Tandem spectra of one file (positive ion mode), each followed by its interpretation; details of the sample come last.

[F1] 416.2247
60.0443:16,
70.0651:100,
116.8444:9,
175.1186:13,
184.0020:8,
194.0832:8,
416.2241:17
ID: Ion C16H30N7O6+, likely [M+H]+ of C16H29N7O6; structure open. Class: Polypeptides. A better scan would help confirm this. Elutes at 793 s. Collision energy 50.
Peak formulas, by exact mass: 416.2241: C16H30N7O6+ precursor; 175.1186: C6H15N4O2+; 70.0651: C4H8N+; 60.0443: C2H6NO+

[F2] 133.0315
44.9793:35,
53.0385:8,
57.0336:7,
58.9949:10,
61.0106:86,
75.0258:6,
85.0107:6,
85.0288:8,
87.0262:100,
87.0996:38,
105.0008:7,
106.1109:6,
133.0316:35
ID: Ion C5H9O2S+, likely [M+H]+ of C5H8O2S; structure open. The spectrum may be mixed. Elutes at 793 s. Collision energy 50.
Peak formulas, by exact mass: 133.0316: C5H9O2S+ precursor; 105.0008: C3H5O2S+ (loss of C2H4); 87.0262: C4H7S+ (loss of CH2O2); 85.0288: C4H5O2+ (loss of CH4S); 85.0107: C4H5S+ (loss of CH4O2); 75.0258: C3H7S+ (loss of C2H2O2); 61.0106: C2H5S+ (loss of C3H4O2); 58.9949: C2H3S+ (loss of C3H6O2); 57.0336: C3H5O+ (loss of C2H4OS); 53.0385: C4H5+ (loss of CH4O2S); 44.9793: CHS+ (loss of C4H8O2)
Chance of each structure for C5H8O2S [M+H]+: 3-methylsulfanyloxolan-2-one, CSC1CCOC1=O 0.19; not listed 0.81

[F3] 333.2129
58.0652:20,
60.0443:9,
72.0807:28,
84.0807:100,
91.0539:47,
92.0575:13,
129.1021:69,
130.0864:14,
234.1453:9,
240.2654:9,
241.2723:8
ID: Tentatively valylseryllysine, CC(C)C(N)C(=O)NC(CO)C(=O)NC(CCCCN)C(=O)O or a related isomer (C14H28N4O5, [M+H]+). Class: Polypeptides. The spectrum may be mixed. Elutes at 793 s. Collision energy 50.
Peak formulas, by exact mass: 234.1453: C9H20N3O4+ (loss of C5H9NO); 130.0864: C6H12NO2+; 129.1021: C6H13N2O+; 91.0539: C7H7+; 84.0807: C5H10N+; 72.0807: C4H10N+; 60.0443: C2H6NO+; 58.0652: C3H8N+
Chance of each structure for C14H28N4O5 [M+H]+: valylseryllysine, CC(C)C(N)C(=O)NC(CO)C(=O)NC(CCCCN)C(=O)O 0.30; serylvalyllysine, CC(C)C(NC(=O)C(N)CO)C(=O)NC(CCCCN)C(=O)O 0.08; not listed 0.62

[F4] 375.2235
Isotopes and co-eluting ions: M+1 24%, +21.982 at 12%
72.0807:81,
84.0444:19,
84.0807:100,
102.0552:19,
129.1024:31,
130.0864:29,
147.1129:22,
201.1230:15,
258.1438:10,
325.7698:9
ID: Tentatively glutamylvalyllysine, CC(C)C(NC(=O)C(N)CCC(=O)O)C(=O)NC(CCCCN)C(=O)O or a related isomer (C16H30N4O6, [M+H]+). Class: Polypeptides. Elutes at 794 s. Collision energy 50.
Peak formulas, by exact mass: 258.1438: C11H20N3O4+ (loss of C5H11NO2); 201.1230: C9H17N2O3+ (loss of C7H14N2O3); 147.1129: C6H15N2O2+; 130.0864: C6H12NO2+; 129.1024: C6H13N2O+; 102.0552: C4H8NO2+; 84.0807: C5H10N+; 84.0444: C4H6NO+; 72.0807: C4H10N+
Chance of each structure for C16H30N4O6 [M+H]+: glutamylvalyllysine, CC(C)C(NC(=O)C(N)CCC(=O)O)C(=O)NC(CCCCN)C(=O)O 0.35; not listed 0.65

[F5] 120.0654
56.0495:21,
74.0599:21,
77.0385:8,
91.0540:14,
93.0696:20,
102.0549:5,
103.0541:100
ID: Composition C4H10NO3+; not identified further. The spectrum may be mixed. Elutes at 794 s. Collision energy 50.

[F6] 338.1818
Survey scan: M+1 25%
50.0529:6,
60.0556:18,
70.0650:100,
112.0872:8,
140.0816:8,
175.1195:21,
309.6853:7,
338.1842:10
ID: Tentatively Arginyltyrosine, N=C(N)NCCCC(N)C(=O)NC(Cc1ccc(O)cc1)C(=O)O or a related isomer (C15H23N5O4, [M+H]+). Class: Carboxylic acids and derivatives. Elutes at 794 s. Collision energy 50.
Peak formulas, by exact mass: 338.1842: C15H24N5O4+ precursor; 175.1195: C6H15N4O2+ (loss of C9H9NO2); 140.0816: C6H10N3O+ (loss of C9H14N2O3); 112.0872: C5H10N3+; 70.0650: C4H8N+
Chance of each structure for C15H23N5O4 [M+H]+: Arginyltyrosine, N=C(N)NCCCC(N)C(=O)NC(Cc1ccc(O)cc1)C(=O)O 0.17; Kyotorphin, N=C(N)NCCCC(NC(=O)C(N)Cc1ccc(O)cc1)C(=O)O 0.10; not listed 0.73

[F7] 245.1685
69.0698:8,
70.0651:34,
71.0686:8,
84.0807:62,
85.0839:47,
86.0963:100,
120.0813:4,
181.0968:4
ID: Ion C11H22N3O3+, likely [M+H]+ of C11H21N3O3; structure open. What was isolated is the M+1 isotope of that ion. The spectrum may be mixed. Elutes at 794 s. Collision energy 50.

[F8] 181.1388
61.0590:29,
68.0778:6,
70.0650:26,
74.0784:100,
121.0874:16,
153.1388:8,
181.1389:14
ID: Unknown. Elutes at 794 s. Collision energy 50.

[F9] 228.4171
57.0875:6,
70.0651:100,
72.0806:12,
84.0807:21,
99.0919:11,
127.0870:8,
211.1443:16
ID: Unassigned. Elutes at 795 s. Collision energy 50.

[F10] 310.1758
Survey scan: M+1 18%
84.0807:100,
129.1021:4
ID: Tentatively H-Lys-Tyr-OH, NCCCCC(N)C(=O)NC(Cc1ccc(O)cc1)C(=O)O or a related isomer (C15H23N3O4, [M+H]+). Class: Carboxylic acids and derivatives. Elutes at 795 s. Collision energy 50.
Peak formulas, by exact mass: 129.1021: C6H13N2O+ (loss of C9H11NO3); 84.0807: C5H10N+
Chance of each structure for C15H23N3O4 [M+H]+: H-Lys-Tyr-OH, NCCCCC(N)C(=O)NC(Cc1ccc(O)cc1)C(=O)O 0.47; tyrosyllysine, NCCCCC(NC(=O)C(N)Cc1ccc(O)cc1)C(=O)O 0.07; not listed 0.46

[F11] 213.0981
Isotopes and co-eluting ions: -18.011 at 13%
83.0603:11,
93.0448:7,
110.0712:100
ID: Likely Histidylglycine, NC(Cc1c[nH]cn1)C(=O)NCC(=O)O or a close isomer (C8H12N4O3, [M+H]+). Class: Carboxylic acids and derivatives. Elutes at 795 s. Collision energy 50.
Peak formulas, by exact mass: 110.0712: C5H8N3+ (loss of C3H5NO3); 93.0448: C5H5N2+ (loss of C3H8N2O3); 83.0603: C4H7N2+ (loss of C4H6N2O3)
Chance of each structure for C8H12N4O3 [M+H]+: Histidylglycine, NC(Cc1c[nH]cn1)C(=O)NCC(=O)O 0.70; not listed 0.30

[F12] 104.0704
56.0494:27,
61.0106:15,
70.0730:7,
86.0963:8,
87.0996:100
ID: Ion C4H10NO2+, likely [M+H]+ of C4H9NO2; structure open. Much of the strong signal is not assigned to this ion. The spectrum may be mixed. Elutes at 796 s. Collision energy 50.

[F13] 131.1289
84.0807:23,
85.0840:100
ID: [M+H]+ of C5H14N4, probably Agmatine, N=C(N)NCCCCN. Much of the strong signal is not assigned to this ion. The spectrum may be mixed. Elutes at 796 s. Collision energy 50.

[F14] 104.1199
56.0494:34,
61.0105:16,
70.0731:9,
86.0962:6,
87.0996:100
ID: Unassigned. The spectrum may be mixed. Elutes at 797 s. Collision energy 50.

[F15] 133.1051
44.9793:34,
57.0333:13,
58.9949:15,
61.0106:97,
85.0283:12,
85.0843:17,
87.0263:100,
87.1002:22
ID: Composition C6H14NO2+; not identified further. What was isolated is the M+1 isotope of that ion. Elutes at 797 s. Collision energy 50.

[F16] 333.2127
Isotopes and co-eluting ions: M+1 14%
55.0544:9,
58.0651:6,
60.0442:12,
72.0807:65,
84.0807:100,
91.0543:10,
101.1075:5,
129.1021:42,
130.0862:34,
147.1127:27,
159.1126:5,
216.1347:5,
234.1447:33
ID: Tentatively valylseryllysine, CC(C)C(N)C(=O)NC(CO)C(=O)NC(CCCCN)C(=O)O or a related isomer (C14H28N4O5, [M+H]+). Class: Polypeptides. Elutes at 798 s. Collision energy 50.
Peak formulas, by exact mass: 234.1447: C9H20N3O4+ (loss of C5H9NO); 216.1347: C9H18N3O3+ (loss of C5H11NO2); 159.1126: C7H15N2O2+ (loss of C7H14N2O3); 147.1127: C6H15N2O2+ (loss of C8H14N2O3); 130.0862: C6H12NO2+; 129.1021: C6H13N2O+; 101.1075: C5H13N2+; 91.0543: C7H7+; 84.0807: C5H10N+; 72.0807: C4H10N+; 60.0442: C2H6NO+; 58.0651: C3H8N+; 55.0544: C4H7+
Chance of each structure for C14H28N4O5 [M+H]+: valylseryllysine, CC(C)C(N)C(=O)NC(CO)C(=O)NC(CCCCN)C(=O)O 0.60; not listed 0.40

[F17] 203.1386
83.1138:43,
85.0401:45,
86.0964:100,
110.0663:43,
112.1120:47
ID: Ion C9H19N2O3+, likely [M+H]+ of C9H18N2O3; structure open. Class: Carboxylic acids and derivatives. Elutes at 798 s. Collision energy 50.
Peak formulas, by exact mass: 112.1120: C7H14N+ (loss of C2H5NO3); 86.0964: C5H12N+ (loss of C4H7NO3); 85.0401: C3H5N2O+ (loss of C6H14O2)
Chance of each structure for C9H18N2O3 [M+H]+: Leu-ala, CC(C)CC(N)C(=O)NC(C)C(=O)O 0.15; not listed 0.85

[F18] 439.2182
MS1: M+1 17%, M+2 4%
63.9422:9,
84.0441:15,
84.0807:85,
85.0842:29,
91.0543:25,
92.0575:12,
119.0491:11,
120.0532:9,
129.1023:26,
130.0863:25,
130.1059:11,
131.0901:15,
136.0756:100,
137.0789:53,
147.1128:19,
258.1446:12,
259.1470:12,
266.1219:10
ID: Ion C20H31N4O7+, likely [M+H]+ of C20H30N4O7; structure open. Elutes at 798 s. Collision energy 50.
Peak formulas, by exact mass: 258.1446: C11H20N3O4+ (loss of C9H11NO3); 147.1128: C6H15N2O2+; 136.0756: C8H10NO+; 130.0863: C6H12NO2+; 129.1023: C6H13N2O+; 119.0491: C8H7O+; 91.0543: C7H7+; 84.0807: C5H10N+; 84.0441: C4H6NO+
Chance of each structure for C20H30N4O7 [M+H]+: Tyr-Glu-Lys, NCCCCC(NC(=O)C(CCC(=O)O)NC(=O)C(N)Cc1ccc(O)cc1)C(=O)O 0.30; not listed 0.70

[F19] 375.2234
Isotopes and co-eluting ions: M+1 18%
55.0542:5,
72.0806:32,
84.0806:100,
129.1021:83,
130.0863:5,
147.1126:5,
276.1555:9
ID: Ion C16H31N4O6+, likely [M+H]+ of C16H30N4O6; structure open. Elutes at 799 s. Collision energy 50.
Peak formulas, by exact mass: 276.1555: C11H22N3O5+ (loss of C5H9NO); 147.1126: C6H15N2O2+; 130.0863: C6H12NO2+; 129.1021: C6H13N2O+; 84.0806: C5H10N+; 72.0806: C4H10N+; 55.0542: C4H7+
Chance of each structure for C16H30N4O6 [M+H]+: Lys-Glu-Val, CC(C)C(NC(=O)C(CCC(=O)O)NC(=O)C(N)CCCCN)C(=O)O 0.30; Glu-Lys-Val, CC(C)C(NC(=O)C(CCCCN)NC(=O)C(N)CCC(=O)O)C(=O)O 0.04; not listed 0.66

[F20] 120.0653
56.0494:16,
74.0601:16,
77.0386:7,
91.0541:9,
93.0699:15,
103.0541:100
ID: Composition C4H10NO3+; not identified further. The spectrum may be mixed. Elutes at 799 s. Collision energy 50.

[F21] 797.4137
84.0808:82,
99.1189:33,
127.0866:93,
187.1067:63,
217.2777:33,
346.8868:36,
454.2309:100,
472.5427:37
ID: Best ion formula, uncertain: C32H58N10NaO12+. This ion alone may not settle the call. Elutes at 799 s. Collision energy 50.
Peak formulas, by exact mass: 454.2309: C23H33N3NaO5+; 187.1067: C8H15N2O3+; 127.0866: C6H11N2O+; 84.0808: C5H10N+

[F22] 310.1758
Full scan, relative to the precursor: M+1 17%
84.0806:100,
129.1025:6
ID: Tentatively H-Lys-Tyr-OH, NCCCCC(N)C(=O)NC(Cc1ccc(O)cc1)C(=O)O or a related isomer (C15H23N3O4, [M+H]+). Elutes at 800 s. Collision energy 50.
Peak formulas, by exact mass: 129.1025: C6H13N2O+ (loss of C9H11NO3); 84.0806: C5H10N+
Chance of each structure for C15H23N3O4 [M+H]+: H-Lys-Tyr-OH, NCCCCC(N)C(=O)NC(Cc1ccc(O)cc1)C(=O)O 0.39; tyrosyllysine, NCCCCC(NC(=O)C(N)Cc1ccc(O)cc1)C(=O)O 0.07; not listed 0.54

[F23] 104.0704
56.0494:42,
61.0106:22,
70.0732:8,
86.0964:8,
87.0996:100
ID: Ion C4H10NO2+, likely [M+H]+ of C4H9NO2; structure open. Much of the strong signal is not assigned to this ion. The spectrum may be mixed. Elutes at 801 s. Collision energy 50.

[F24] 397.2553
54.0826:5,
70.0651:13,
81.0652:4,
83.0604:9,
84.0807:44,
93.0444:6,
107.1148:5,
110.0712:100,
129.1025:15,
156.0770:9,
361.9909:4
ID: Tentatively CC(C)CC(NC(=O)C(Cc1cnc[nH]1)NC(=O)C(N)CCCCN)C(=O)O or a related isomer (C18H32N6O4, [M+H]+). Class: Polypeptides. Elutes at 801 s. Collision energy 50.
Peak formulas, by exact mass: 156.0770: C6H10N3O2+; 129.1025: C6H13N2O+; 110.0712: C5H8N3+; 93.0444: C5H5N2+; 84.0807: C5H10N+; 83.0604: C4H7N2+; 70.0651: C4H8N+

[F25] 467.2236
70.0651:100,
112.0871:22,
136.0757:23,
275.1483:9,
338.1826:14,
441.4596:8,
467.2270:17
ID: Tentatively Arg-Tyr-Glu, NC(N)=NCCCC(N)C(=O)NC(Cc1ccc(O)cc1)C(=O)NC(CCC(=O)O)C(=O)O or a related isomer (C20H30N6O7, [M+H]+). Class: Polypeptides. Elutes at 801 s. Collision energy 50.
Peak formulas, by exact mass: 467.2270: C20H31N6O7+ precursor; 338.1826: C15H24N5O4+ (loss of C5H7NO3); 275.1483: C13H23O6+ (loss of C7H8N6O); 136.0757: C8H10NO+; 112.0871: C5H10N3+; 70.0651: C4H8N+
Chance of each structure for C20H30N6O7 [M+H]+: Arg-Tyr-Glu, NC(N)=NCCCC(N)C(=O)NC(Cc1ccc(O)cc1)C(=O)NC(CCC(=O)O)C(=O)O 0.30; not listed 0.70

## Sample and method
Organism: Escherichia coli
Mass spectrometer: Thermo Orbitrap Exploris 240
Treatment: untreated growth control
Material: culture supernatant
Time: 4 h
Strain: clinical isolate
Dataset: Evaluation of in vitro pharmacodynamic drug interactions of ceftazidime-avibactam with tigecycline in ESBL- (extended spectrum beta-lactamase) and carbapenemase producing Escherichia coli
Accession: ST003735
